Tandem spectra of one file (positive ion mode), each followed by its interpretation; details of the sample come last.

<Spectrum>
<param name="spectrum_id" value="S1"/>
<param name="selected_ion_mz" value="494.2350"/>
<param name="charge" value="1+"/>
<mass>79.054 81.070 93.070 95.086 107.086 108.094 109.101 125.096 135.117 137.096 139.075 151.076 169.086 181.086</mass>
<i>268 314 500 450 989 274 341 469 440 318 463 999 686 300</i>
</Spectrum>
Small ions: 169.086 C9H13O3+, 151.076 C9H11O2+, 139.075 C8H11O2+, 137.096 C9H13O+, 135.117 C10H15+, 125.096 C8H13O+, 109.101 C8H13+, 107.086 C8H11+, 95.086 C7H11+, 93.070 C7H9+, 81.070 C6H9+, 79.054 C6H7+. Tentative formulas, best first: C20H36N3O11+ 0.23. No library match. RT 10.3 min.

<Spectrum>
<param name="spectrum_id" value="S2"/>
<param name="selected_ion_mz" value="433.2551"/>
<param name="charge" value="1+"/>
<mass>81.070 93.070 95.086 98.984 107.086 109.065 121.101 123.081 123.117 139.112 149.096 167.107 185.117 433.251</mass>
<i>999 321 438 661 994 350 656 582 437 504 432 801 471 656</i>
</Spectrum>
Small ions: 167.107 C10H15O2+, 149.096 C10H13O+, 139.112 C9H15O+, 123.117 C9H15+, 109.065 C7H9O+, 107.086 C8H11+, 95.086 C7H11+, 93.070 C7H9+, 81.070 C6H9+. No formula scored well. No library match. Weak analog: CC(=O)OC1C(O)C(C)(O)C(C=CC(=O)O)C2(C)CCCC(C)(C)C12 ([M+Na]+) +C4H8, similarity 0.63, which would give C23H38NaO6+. RT 10.1 min.

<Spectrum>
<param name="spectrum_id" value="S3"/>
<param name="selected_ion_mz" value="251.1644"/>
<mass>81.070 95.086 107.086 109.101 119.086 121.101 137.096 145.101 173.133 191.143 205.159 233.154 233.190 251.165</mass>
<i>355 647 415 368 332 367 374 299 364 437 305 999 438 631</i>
<label>"C6H9+" "C7H11+" "C8H11+" "C8H13+" "C9H11+" "" "C9H13O+" "C11H13+" "C13H17+ (C2H6O3 lost)" "C13H19O+ (C2H4O2 lost)" "C14H21O+ (CH2O2 lost)" "C15H21O2+ (H2O lost)" "" "precursor"</label>
</Spectrum>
C15H23O3+; most likely C15H22O3 as [M+H]+. No structure assigned. RT 9.0 min.

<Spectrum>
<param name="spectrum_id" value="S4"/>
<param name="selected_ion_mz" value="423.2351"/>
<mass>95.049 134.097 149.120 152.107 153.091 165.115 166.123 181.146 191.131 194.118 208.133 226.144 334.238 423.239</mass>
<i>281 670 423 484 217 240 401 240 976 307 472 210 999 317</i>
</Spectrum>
Ion formula probably C21H36NaO7+. This spectrum alone may not be enough to confirm it. Much of the strong signal is not assigned to this ion. RT 8.9 min.

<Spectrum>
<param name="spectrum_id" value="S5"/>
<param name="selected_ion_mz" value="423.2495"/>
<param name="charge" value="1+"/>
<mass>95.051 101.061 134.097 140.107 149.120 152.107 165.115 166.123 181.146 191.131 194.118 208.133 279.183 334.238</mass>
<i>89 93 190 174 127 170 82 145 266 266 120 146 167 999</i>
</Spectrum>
Small ions: 166.123 C10H16NO+, 152.107 C9H14NO+, 140.107 C8H14NO+, 134.097 C9H12N+. Tentative formulas, best first: C22H35N2O6+ 0.46. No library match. RT 9.0 min.

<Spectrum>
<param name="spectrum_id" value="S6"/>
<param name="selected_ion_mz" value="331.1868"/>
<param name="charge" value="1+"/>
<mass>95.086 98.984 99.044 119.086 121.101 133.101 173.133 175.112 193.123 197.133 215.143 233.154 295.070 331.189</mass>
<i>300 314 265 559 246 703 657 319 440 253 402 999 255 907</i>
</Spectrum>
Small ions: 173.133 C13H17+, 119.086 C9H11+, 99.044 C5H7O2+, 95.086 C7H11+. Tentative formulas, best first: C15H27N2O6+ 0.14. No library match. RT 9.5 min.

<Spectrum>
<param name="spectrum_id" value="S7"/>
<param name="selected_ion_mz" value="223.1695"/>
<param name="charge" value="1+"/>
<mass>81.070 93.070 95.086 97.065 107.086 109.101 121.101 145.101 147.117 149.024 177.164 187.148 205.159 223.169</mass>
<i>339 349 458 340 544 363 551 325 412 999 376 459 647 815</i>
<label>"C6H9+" "C7H9+" "C7H11+" "C6H9O+" "C8H11+" "C8H13+" "" "C11H13+ (C3H10O2 lost)" "C11H15+ (C3H8O2 lost)" "" "C13H21+ (CH2O2 lost)" "C14H19+ (2 H2O lost)" "C14H21O+ (H2O lost)" "precursor"</label>
</Spectrum>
Composition C14H23O2+; not identified further. RT 9.1 min.

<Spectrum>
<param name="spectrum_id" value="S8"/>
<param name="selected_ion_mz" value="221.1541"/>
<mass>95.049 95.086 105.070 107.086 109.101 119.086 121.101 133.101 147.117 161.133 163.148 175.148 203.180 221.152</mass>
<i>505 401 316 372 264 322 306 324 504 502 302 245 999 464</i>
<label>"C6H7O+" "C7H11+" "C8H9+" "C8H11+" "C8H13+" "C9H11+" "" "" "C11H15+ (C3H6O2 lost)" "C12H17+ (C2H4O2 lost)" "C12H19+ (C2H2O2 lost)" "C13H19+ (CH2O2 lost)" "" "precursor"</label>
</Spectrum>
Composition C14H21O2+; not identified further. RT 9.1 min.

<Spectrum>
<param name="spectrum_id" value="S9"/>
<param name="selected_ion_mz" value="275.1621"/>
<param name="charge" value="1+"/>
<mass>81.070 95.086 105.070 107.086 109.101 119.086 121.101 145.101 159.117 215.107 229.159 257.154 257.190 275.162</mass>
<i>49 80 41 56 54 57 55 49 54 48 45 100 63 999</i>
<label>"C6H9+" "C7H11+" "C8H9+" "C8H11+" "C8H13+" "C9H11+" "" "C11H13+" "C12H15+" "" "" "" "" "precursor"</label>
</Spectrum>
C15H24NaO3+; most likely C15H24O3 as [M+Na]+. No structure assigned. Another ion of the same compound would help confirm this. RT 9.4 min.

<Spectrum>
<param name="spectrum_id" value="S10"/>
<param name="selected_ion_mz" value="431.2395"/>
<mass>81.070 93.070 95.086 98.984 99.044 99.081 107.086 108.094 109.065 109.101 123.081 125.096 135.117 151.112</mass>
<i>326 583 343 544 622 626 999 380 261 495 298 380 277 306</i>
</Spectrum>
Small ions: 151.112 C10H15O+, 135.117 C10H15+, 125.096 C8H13O+, 109.101 C8H13+, 109.065 C7H9O+, 107.086 C8H11+, 99.081 C6H11O+, 99.044 C5H7O2+, 95.086 C7H11+, 93.070 C7H9+, 81.070 C6H9+. Tentative formulas, best first: C20H35N2O8+ 0.50. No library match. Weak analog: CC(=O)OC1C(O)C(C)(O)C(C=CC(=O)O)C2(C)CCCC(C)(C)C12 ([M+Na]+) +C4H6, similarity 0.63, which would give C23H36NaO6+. RT 10.1 min.

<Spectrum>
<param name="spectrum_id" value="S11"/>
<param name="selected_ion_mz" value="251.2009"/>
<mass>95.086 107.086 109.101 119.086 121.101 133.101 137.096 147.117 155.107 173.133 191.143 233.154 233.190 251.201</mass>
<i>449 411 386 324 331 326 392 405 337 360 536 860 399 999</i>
<label>"C7H11+" "C8H11+" "C8H13+" "C9H11+" "" "" "C9H13O+" "C11H15+" "C9H15O2+ (C7H12 lost)" "C13H17+ (C3H10O2 lost)" "C13H19O+ (C3H8O lost)" "" "C16H25O+ (H2O lost)" "precursor"</label>
</Spectrum>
C16H27O2+; most likely C16H26O2 as [M+H]+. No structure assigned. RT 8.9 min.

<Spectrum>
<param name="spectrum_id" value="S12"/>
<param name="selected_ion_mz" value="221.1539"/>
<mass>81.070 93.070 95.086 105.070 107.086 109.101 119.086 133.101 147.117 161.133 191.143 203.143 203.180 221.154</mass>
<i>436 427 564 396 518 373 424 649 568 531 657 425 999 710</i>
<label>"C6H9+" "C7H9+" "C7H11+" "C8H9+" "C8H11+" "C8H13+" "C9H11+" "" "C11H15+ (C3H6O2 lost)" "C12H17+ (C2H4O2 lost)" "C13H19O+ (CH2O lost)" "C14H19O+ (H2O lost)" "" "precursor"</label>
</Spectrum>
Composition C14H21O2+; not identified further. RT 9.0 min.

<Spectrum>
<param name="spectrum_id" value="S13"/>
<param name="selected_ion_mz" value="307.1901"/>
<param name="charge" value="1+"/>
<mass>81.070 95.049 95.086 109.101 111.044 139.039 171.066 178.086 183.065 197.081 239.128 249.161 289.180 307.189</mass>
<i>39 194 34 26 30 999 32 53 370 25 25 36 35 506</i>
<label>"" "C6H7O+" "" "" "" "C7H7O3+" "" "" "C9H11O4+" "" "" "" "" "precursor"</label>
</Spectrum>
C18H27O4+; most likely C18H26O4 as [M+H]+. No structure assigned. RT 9.3 min.
Structure candidates for C18H26O4 [M+H]+, most likely first: CC(C)=CCCC(C)=CCc1c(O)cc(CC(C)O)oc1=O, p=0.18 | none of these, p=0.82

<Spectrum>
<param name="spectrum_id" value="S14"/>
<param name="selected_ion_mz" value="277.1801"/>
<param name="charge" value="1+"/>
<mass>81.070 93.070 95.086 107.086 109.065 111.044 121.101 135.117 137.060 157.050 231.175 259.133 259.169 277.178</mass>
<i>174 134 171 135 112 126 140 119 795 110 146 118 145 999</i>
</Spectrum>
Neutral losses: H2O to 259.169, CH2O2 to 231.175. Small ions: 137.060 C8H9O2+, 135.117 C10H15+, 111.044 C6H7O2+, 109.065 C7H9O+, 107.086 C8H11+, 95.086 C7H11+, 93.070 C7H9+, 81.070 C6H9+. No formula scored well. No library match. RT 8.9 min.

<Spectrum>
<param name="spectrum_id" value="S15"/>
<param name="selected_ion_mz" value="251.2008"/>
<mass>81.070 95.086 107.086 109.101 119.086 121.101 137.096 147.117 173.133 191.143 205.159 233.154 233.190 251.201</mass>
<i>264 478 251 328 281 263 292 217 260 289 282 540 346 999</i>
<label>"C6H9+" "C7H11+" "C8H11+" "C8H13+" "C9H11+" "" "C9H13O+" "C11H15+" "C13H17+ (C3H10O2 lost)" "C13H19O+ (C3H8O lost)" "C14H21O+ (C2H6O lost)" "" "C16H25O+ (H2O lost)" "precursor"</label>
</Spectrum>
Composition C16H27O2+; not identified further. RT 9.0 min.

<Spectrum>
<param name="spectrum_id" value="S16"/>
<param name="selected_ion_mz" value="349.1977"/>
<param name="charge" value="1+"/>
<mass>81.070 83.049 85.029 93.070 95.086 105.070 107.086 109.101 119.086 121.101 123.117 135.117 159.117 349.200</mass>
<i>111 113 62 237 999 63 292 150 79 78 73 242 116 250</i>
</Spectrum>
Small ions: 159.117 C12H15+, 135.117 C10H15+, 123.117 C9H15+, 119.086 C9H11+, 109.101 C8H13+, 107.086 C8H11+, 105.070 C8H9+, 95.086 C7H11+, 93.070 C7H9+, 85.029 C4H5O2+, 83.049 C5H7O+, 81.070 C6H9+. Tentative formulas, best first: C15H29N2O7+ 0.43. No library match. RT 9.2 min.

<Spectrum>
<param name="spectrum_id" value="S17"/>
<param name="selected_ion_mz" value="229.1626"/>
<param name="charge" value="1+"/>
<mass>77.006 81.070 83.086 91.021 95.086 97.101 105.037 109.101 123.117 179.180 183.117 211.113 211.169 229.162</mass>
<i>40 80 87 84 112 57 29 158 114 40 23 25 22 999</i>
<label>"C2H5OS+" "C6H9+" "C6H11+" "C3H7OS+" "C7H11+" "C7H13+" "C4H9OS+" "C8H13+" "C9H15+" "C13H23+ (H2OS lost)" "" "" "" "precursor"</label>
</Spectrum>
Ion formula probably C13H25OS+. RT 8.8 min.

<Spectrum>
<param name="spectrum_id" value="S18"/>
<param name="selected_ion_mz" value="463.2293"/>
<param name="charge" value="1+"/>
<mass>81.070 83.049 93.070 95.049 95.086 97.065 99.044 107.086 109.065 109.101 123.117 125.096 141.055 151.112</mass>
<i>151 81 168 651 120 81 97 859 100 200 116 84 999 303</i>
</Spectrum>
Small ions: 151.112 C10H15O+, 141.055 C7H9O3+, 125.096 C8H13O+, 123.117 C9H15+, 109.101 C8H13+, 109.065 C7H9O+, 107.086 C8H11+, 99.044 C5H7O2+, 97.065 C6H9O+, 95.086 C7H11+, 95.049 C6H7O+, 93.070 C7H9+, 83.049 C5H7O+, 81.070 C6H9+. No formula scored well. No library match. RT 10.0 min.

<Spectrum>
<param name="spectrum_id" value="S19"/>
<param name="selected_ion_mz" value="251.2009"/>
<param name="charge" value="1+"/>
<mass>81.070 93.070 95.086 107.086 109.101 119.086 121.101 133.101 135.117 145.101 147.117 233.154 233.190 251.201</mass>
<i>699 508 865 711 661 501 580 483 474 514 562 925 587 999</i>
<label>"C6H9+" "C7H9+" "C7H11+" "C8H11+" "C8H13+" "C9H11+" "" "" "C10H15+" "" "C11H15+" "" "C16H25O+ (H2O lost)" "precursor"</label>
</Spectrum>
Composition C16H27O2+; not identified further. RT 9.9 min.

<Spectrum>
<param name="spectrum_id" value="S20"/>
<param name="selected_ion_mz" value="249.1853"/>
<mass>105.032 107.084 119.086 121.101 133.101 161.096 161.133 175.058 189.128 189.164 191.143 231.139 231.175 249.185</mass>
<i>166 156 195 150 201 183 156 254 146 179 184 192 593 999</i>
<label>"" "" "C9H11+" "" "" "C11H13O+ (C5H12O lost)" "C12H17+ (C4H8O2 lost)" "" "C13H17O+ (C3H8O lost)" "C14H21+ (C2H4O2 lost)" "C13H19O+ (C3H6O lost)" "" "C16H23O+ (H2O lost)" "precursor"</label>
</Spectrum>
C16H25O2+; most likely C16H24O2 as [M+H]+. No structure assigned. RT 9.2 min.

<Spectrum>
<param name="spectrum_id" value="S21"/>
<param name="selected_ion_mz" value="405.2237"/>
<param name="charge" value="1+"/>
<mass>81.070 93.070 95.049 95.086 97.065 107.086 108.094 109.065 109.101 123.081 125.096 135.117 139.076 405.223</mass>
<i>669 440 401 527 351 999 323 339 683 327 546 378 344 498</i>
<label>"C6H9+" "C7H9+" "C6H7O+" "C7H11+" "C6H9O+" "C8H11+" "" "C7H9O+" "C8H13+" "" "C8H13O+" "C10H15+" "C8H11O2+" "precursor"</label>
</Spectrum>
Ion formula probably C21H34NaO6+. Another ion of the same compound would help confirm this. RT 9.9 min.

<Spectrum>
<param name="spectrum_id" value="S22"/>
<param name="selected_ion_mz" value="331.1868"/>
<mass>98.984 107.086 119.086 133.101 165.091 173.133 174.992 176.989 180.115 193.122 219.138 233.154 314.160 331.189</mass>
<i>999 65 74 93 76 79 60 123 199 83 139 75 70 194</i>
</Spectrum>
Ion formula probably C15H27N2O6+. Another ion of the same compound would help confirm this. Much of the strong signal is not assigned to this ion. RT 9.4 min.

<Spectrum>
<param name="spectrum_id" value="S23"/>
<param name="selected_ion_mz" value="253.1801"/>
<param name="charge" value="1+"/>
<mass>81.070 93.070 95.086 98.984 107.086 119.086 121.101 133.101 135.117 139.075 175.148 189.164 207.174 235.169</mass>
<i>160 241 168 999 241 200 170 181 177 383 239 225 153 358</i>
<label>"C6H9+" "C7H9+" "C7H11+" "" "C8H11+" "C9H11+" "" "" "C10H15+" "C8H11O2+" "C13H19+ (C2H6O3 lost)" "C14H21+ (CH2O2 + H2O lost)" "C14H23O+ (CH2O2 lost)" "C15H23O2+ (H2O lost)"</label>
</Spectrum>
Composition C15H25O3+; not identified further. RT 9.3 min.

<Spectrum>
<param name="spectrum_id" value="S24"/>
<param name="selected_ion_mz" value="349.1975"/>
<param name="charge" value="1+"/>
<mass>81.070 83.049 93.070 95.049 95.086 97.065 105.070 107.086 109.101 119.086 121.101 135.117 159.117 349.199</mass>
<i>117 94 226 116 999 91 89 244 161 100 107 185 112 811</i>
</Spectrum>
Small ions: 159.117 C12H15+, 135.117 C10H15+, 119.086 C9H11+, 109.101 C8H13+, 107.086 C8H11+, 105.070 C8H9+, 97.065 C6H9O+, 95.086 C7H11+, 95.049 C6H7O+, 93.070 C7H9+, 83.049 C5H7O+, 81.070 C6H9+. No formula scored well. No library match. RT 9.3 min.

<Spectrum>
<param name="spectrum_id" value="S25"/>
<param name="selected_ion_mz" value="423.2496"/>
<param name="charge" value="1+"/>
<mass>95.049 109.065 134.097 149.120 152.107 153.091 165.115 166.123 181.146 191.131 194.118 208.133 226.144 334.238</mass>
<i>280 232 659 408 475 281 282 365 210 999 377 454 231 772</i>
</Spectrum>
Tentative formulas, best first: C22H35N2O6+ 0.68. Under C22H35N2O6+: assigned ions: 334.238 C20H32NO3+, 226.144 C12H20NO3+, 208.133 C12H18NO2+, 194.118 C11H16NO2+, 166.123 C10H16NO+, 153.091 C9H13O2+, 152.107 C9H14NO+, 134.097 C9H12N+, 109.065 C7H9O+, 95.049 C6H7O+. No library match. RT 8.8 min.

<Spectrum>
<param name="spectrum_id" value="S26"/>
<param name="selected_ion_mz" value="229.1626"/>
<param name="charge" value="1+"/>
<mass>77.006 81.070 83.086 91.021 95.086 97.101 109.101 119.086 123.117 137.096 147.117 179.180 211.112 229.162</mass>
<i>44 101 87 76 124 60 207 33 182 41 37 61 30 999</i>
<label>"C2H5OS+" "C6H9+" "C6H11+" "C3H7OS+" "C7H11+" "C7H13+" "C8H13+" "C9H11+" "C9H15+" "C9H13O+ (C4H12S lost)" "C11H15+ (C2H10OS lost)" "C13H23+ (H2OS lost)" "" "precursor"</label>
</Spectrum>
C13H25OS+; most likely C13H24OS as [M+H]+. No structure assigned. RT 8.9 min.

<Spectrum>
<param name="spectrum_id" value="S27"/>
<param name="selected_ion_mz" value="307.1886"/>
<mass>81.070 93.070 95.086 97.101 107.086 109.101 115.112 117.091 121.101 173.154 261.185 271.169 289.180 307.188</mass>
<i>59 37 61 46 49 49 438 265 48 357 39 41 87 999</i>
<label>"C6H9+" "C7H9+" "C7H11+" "C7H13+" "C8H11+" "C8H13+" "C7H15O+" "C6H13O2+" "" "C10H21O2+" "" "" "" "precursor"</label>
</Spectrum>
Ion formula probably C16H28NaO4+. Another ion of the same compound would help confirm this. RT 9.0 min.

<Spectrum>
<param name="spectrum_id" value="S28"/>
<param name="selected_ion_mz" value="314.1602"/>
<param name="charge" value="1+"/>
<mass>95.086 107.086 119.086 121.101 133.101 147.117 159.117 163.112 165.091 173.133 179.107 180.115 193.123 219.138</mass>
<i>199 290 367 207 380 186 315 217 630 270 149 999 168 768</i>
<label>"C7H11+" "C8H11+" "C9H11+" "" "" "C11H15+" "C12H15+" "C11H15O+" "C10H13O2+" "C13H17+" "C11H15O2+" "C11H16O2+•" "C12H17O2+" "C14H19O2+ (CH5NO4 lost)"</label>
</Spectrum>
C15H24NO6+; most likely C15H20O6 as [M+NH4]+. No structure assigned. RT 9.4 min.

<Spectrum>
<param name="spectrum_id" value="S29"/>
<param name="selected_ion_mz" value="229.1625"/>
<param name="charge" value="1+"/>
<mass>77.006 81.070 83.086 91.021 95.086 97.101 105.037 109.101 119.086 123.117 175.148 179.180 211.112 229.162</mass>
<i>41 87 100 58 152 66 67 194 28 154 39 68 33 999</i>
<label>"C2H5OS+" "C6H9+" "C6H11+" "C3H7OS+" "C7H11+" "C7H13+" "C4H9OS+" "C8H13+" "C9H11+" "C9H15+" "C13H19+ (H6OS lost)" "C13H23+ (H2OS lost)" "" "precursor"</label>
</Spectrum>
C13H25OS+; most likely C13H24OS as [M+H]+. No structure assigned. RT 9.1 min.

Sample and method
Source given for the study: environmental samples
Acquired on: Q Exactive
Material: aerosol filter extract
Project: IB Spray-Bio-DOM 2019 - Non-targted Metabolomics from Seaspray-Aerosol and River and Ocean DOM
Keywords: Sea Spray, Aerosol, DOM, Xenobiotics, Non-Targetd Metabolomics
